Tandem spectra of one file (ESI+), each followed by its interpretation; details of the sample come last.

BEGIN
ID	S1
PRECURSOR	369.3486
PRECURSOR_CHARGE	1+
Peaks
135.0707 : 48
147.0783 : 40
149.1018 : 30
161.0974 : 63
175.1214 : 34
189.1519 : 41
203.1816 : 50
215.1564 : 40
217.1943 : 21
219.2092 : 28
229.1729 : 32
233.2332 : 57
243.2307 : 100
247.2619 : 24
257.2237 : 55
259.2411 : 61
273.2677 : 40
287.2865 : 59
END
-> Best ion formula, uncertain: C27H45+. A better scan would help confirm this. Some main peaks are unassigned, so the spectrum may be mixed. Observed at 4395 s.

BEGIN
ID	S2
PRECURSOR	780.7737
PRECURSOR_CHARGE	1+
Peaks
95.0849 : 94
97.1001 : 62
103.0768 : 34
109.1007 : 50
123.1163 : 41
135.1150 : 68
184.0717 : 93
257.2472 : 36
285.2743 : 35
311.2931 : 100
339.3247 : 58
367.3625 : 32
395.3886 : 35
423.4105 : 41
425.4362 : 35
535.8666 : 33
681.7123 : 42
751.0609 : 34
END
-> Fragments with one fitting formula: 123.1163 C9H15+, 109.1007 C8H13+, 95.0849 C7H11+. No formula scored well. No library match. Observed at 4397 s.

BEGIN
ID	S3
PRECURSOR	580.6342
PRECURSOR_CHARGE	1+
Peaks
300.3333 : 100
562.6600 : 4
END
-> Best ion formula, uncertain: C39H82NO+. A better scan would help confirm this. Some main peaks are unassigned, so the spectrum may be mixed. Observed at 4399 s.

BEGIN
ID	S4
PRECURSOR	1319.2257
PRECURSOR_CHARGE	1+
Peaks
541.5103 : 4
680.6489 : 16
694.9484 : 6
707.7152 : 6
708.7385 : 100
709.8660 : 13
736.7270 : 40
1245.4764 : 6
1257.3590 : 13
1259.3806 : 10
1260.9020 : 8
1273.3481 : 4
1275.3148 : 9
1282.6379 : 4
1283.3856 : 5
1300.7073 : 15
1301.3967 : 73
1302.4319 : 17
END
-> Best ion formula, uncertain: C90H160NO4+. This ion alone may not settle the call. Some main peaks are unassigned, so the spectrum may be mixed. Observed at 4401 s.

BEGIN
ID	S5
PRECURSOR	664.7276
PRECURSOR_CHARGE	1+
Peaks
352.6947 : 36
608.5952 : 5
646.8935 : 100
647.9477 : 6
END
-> Reads as inorganic or metal-containing ion. Estimated probability 0.65. Observed at 4404 s.

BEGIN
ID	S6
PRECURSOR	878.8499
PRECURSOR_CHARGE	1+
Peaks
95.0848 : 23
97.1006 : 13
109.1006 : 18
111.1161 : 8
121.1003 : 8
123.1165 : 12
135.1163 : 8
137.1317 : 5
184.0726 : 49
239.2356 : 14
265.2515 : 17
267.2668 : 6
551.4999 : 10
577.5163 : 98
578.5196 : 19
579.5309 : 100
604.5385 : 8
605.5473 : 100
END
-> Fragments with one fitting formula: 135.1163 C10H15+, 123.1165 C9H15+, 109.1006 C8H13+, 97.1006 C7H13+, 95.0848 C7H11+. No formula scored well. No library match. Observed at 4404 s.

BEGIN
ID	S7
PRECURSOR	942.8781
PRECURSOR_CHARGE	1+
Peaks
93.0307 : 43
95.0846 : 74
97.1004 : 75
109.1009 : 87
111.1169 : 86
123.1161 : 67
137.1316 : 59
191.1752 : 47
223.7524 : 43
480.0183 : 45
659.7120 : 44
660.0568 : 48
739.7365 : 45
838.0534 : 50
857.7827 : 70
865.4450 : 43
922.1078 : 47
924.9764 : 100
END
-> Peaks explained: 111.1169 C8H15+, 109.1009 C8H13+, 97.1004 C7H13+, 95.0846 C7H11+. Ion C61H116NO5+, likely [M+H]+ of C61H115NO5; structure open. Observed at 4407 s.

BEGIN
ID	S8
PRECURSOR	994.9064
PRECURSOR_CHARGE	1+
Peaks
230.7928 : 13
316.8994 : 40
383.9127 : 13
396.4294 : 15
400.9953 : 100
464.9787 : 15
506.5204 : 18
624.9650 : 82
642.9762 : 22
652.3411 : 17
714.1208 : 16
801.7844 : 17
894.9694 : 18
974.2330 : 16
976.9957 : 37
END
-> Best ion formula, uncertain: C65H120NO5+. This ion alone may not settle the call. Observed at 4410 s.

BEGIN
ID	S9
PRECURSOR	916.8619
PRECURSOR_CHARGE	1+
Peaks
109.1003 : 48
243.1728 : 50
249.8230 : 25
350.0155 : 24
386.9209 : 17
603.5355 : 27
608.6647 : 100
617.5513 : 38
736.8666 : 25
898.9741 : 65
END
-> Best ion formula, uncertain: C59H114NO5+. This ion alone may not settle the call. Observed at 4412 s.

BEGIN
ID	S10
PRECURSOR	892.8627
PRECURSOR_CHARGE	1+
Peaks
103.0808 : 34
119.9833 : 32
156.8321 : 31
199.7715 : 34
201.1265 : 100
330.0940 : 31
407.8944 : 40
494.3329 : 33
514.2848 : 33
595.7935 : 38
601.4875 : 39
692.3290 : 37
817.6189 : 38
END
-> Best ion formula, uncertain: C57H114NO5+. Observed at 4415 s.

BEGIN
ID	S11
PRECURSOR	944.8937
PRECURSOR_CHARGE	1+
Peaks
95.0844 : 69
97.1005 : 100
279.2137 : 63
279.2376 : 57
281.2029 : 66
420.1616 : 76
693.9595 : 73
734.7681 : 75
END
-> Best ion formula, uncertain: C61H118NO5+. Observed at 4417 s.

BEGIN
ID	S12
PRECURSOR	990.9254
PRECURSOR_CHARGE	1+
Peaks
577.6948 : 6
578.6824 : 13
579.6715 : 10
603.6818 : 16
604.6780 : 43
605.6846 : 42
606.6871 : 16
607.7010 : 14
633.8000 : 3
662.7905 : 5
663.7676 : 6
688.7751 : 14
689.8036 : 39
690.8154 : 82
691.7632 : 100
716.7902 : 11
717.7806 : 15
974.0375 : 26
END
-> Best ion formula, uncertain: C63H122NO6+. The selected precursor is its M+2 isotope peak. Observed at 4427 s.

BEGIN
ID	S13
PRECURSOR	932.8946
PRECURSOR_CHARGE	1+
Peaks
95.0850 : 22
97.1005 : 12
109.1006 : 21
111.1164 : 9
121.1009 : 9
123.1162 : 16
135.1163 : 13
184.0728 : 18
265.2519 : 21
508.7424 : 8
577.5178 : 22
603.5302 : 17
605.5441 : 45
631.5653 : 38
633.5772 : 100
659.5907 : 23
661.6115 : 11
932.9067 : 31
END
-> Best ion formula, uncertain: C60H118NO5+. Observed at 4432 s.

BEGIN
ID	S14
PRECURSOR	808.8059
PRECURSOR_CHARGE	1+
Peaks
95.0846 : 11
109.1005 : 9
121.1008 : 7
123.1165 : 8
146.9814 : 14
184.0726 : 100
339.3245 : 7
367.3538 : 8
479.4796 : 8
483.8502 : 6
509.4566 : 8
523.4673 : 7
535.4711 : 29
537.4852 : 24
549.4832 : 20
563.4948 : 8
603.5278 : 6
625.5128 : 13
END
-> Fragments with one fitting formula: 123.1165 C9H15+, 121.1008 C9H13+, 109.1005 C8H13+, 95.0846 C7H11+. No formula scored well. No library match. Observed at 4435 s.

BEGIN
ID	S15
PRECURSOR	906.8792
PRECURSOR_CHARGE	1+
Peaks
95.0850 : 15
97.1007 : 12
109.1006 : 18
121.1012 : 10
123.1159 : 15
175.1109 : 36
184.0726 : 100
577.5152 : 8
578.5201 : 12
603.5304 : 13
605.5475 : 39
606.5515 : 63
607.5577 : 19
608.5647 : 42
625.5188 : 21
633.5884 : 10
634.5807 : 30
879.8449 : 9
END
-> Fragments with one fitting formula: 123.1159 C9H15+, 121.1012 C9H13+, 109.1006 C8H13+, 97.1007 C7H13+, 95.0850 C7H11+. No formula scored well. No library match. Observed at 4437 s.

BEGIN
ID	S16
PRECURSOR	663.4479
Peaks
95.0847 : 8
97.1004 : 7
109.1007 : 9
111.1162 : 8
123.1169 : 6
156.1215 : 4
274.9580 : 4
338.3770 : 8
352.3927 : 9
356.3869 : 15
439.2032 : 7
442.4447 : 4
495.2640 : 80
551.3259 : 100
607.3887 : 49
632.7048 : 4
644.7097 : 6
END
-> Mass differences fit C4H8 to 607.3887. Peaks explained: 607.3887 C38H56O4P+, 551.3259 C34H48O4P+, 495.2640 C30H40O4P+. Tentatively Tris(2,4-di-tert-butylphenyl)phosphate, CC(C)(C)c1ccc(OP(=O)(Oc2ccc(C(C)(C)C)cc2C(C)(C)C)Oc2ccc(C(C)(C)C)cc2C(C)(C)C)c(C(C)(C)C)c1 (C42H63O4P, [M+H]+). Likely class: Organic phosphoric acids and derivatives. Estimated probability 0.52. Observed at 4443 s.
Possible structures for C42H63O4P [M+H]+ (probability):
Tris(2,4-di-tert-butylphenyl)phosphate, CC(C)(C)c1ccc(OP(=O)(Oc2ccc(C(C)(C)C)cc2C(C)(C)C)Oc2ccc(C(C)(C)C)cc2C(C)(C)C)c(C(C)(C)C)c1 (52%)
tris(3,5-ditert-butylphenyl) phosphate, CC(C)(C)c1cc(OP(=O)(Oc2cc(C(C)(C)C)cc(C(C)(C)C)c2)Oc2cc(C(C)(C)C)cc(C(C)(C)C)c2)cc(C(C)(C)C)c1 (4%)
something else (44%)

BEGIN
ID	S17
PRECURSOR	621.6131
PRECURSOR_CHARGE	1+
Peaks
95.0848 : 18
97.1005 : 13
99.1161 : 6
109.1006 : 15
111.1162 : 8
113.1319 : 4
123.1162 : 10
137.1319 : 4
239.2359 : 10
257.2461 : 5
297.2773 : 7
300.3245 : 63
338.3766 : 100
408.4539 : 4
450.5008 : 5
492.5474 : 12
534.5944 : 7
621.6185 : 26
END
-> Fragments with one fitting formula: 123.1162 C9H15+, 111.1162 C8H15+, 109.1006 C8H13+, 97.1005 C7H13+, 95.0848 C7H11+. No formula scored well. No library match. Observed at 4453 s.

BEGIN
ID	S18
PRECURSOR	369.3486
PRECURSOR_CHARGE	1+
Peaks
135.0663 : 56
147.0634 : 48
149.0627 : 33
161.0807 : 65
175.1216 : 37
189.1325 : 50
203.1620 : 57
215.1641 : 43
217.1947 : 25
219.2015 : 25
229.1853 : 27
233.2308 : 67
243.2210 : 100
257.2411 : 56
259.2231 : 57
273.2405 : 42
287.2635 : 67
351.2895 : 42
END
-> The ion is C27H45+. A better scan would help confirm this. Some main peaks are unassigned, so the spectrum may be mixed. Observed at 4466 s.

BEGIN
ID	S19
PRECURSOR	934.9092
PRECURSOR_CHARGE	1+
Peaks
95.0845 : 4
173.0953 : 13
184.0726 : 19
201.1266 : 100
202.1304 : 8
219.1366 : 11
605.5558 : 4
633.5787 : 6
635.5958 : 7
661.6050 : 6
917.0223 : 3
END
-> Best ion formula, uncertain: C60H120NO5+. A better scan would help confirm this. Estimated probability 0.70. Observed at 4466 s.

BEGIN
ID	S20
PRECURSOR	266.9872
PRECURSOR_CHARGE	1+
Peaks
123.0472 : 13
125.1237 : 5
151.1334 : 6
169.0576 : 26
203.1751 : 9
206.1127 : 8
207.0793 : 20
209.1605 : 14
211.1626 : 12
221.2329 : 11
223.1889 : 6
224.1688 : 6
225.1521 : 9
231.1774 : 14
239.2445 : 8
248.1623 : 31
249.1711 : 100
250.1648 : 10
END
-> Reads as inorganic or metal-containing ion. A better scan would help confirm this. Estimated probability 0.78. Observed at 4474 s.

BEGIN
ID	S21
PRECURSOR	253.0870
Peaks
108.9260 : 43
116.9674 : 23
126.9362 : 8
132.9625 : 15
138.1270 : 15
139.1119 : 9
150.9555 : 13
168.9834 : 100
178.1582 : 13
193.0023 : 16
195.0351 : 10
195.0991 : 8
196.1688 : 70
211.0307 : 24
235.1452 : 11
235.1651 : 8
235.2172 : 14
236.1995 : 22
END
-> No formula scored well. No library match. Observed at 4474 s.

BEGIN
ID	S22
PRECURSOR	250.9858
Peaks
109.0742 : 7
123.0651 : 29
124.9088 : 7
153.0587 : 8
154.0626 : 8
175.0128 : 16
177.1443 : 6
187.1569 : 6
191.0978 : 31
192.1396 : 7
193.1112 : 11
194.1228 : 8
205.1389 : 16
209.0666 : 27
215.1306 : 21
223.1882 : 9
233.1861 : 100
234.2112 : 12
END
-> Reads as inorganic or metal-containing ion. A better scan would help confirm this. Estimated probability 0.78. Observed at 4501 s.

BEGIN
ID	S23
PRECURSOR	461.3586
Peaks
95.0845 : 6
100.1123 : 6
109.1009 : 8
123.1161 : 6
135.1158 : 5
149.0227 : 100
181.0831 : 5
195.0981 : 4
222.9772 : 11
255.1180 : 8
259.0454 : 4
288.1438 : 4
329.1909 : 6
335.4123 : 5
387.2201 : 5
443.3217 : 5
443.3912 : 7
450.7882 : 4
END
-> Ion C29H49O4+, likely [M+H]+ of C29H48O4; structure open. Likely class: Benzene and substituted derivatives. A better scan would help confirm this. Estimated probability 0.91. Observed at 4519 s.
Possible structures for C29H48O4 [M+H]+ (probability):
1-O-decyl 2-O-undecyl benzene-1,2-dicarboxylate, CCCCCCCCCCCOC(=O)c1ccccc1C(=O)OCCCCCCCCCC (21%)
2-henicosoxycarbonylbenzoic acid, CCCCCCCCCCCCCCCCCCCCCOC(=O)c1ccccc1C(=O)O (10%)
something else (69%)

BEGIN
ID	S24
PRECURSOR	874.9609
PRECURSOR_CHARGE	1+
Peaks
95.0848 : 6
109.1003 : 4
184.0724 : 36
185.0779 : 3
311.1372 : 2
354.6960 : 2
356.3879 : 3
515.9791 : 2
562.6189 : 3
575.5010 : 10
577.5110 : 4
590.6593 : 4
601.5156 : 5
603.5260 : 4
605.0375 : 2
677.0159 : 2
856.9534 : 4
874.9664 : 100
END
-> Mass differences fit H2O to 856.9534. Fragments with one fitting formula: 109.1003 C8H13+, 95.0848 C7H11+. No formula scored well. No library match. Observed at 4535 s.

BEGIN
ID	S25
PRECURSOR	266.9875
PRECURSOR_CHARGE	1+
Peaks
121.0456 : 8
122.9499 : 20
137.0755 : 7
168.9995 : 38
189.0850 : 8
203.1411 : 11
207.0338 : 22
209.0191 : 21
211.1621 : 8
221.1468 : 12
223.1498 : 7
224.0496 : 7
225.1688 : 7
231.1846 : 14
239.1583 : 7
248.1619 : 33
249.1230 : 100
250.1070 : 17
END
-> Reads as inorganic or metal-containing ion. A better scan would help confirm this. Estimated probability 0.78. Observed at 4541 s.

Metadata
Organism or sample type: Homo sapiens
MS platform: LTQ Orbitrap Velos
Sample: material: Calu-3 2B4 cells; treatment: MERS-CoV expressing RFP infection; time: 18 hours; method: lipidomics, positive mode
Title: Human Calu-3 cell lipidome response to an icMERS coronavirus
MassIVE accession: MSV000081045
